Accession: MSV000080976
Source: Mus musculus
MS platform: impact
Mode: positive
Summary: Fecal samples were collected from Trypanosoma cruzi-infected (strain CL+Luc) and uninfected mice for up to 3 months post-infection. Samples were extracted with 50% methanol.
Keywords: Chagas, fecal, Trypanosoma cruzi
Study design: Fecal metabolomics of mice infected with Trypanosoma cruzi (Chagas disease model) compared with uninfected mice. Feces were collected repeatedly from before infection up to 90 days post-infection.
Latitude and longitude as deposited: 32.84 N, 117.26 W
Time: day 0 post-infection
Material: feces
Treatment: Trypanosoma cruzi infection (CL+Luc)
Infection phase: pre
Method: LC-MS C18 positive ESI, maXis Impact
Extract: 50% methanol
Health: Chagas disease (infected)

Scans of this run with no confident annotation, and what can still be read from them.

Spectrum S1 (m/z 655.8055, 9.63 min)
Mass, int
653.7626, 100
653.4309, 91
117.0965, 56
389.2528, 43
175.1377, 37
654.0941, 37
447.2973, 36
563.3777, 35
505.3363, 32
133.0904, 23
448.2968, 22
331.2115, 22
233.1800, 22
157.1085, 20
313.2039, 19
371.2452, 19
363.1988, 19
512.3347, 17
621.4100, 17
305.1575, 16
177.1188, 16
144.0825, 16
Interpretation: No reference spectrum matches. No confident formula. Low-mass fragments fit 157.1085 C6H13N4O+, 144.0825 C10H10N+.

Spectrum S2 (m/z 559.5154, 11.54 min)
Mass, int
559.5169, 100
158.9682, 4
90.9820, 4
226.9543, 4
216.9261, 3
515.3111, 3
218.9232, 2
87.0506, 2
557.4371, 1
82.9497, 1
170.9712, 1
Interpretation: Likely inorganic or metal-containing ion.

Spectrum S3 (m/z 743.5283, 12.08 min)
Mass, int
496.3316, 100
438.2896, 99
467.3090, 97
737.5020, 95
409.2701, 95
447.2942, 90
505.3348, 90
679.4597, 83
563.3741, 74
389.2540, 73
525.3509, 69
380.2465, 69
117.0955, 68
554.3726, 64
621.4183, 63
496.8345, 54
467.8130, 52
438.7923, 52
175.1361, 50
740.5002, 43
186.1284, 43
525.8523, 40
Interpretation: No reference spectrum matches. No confident formula.
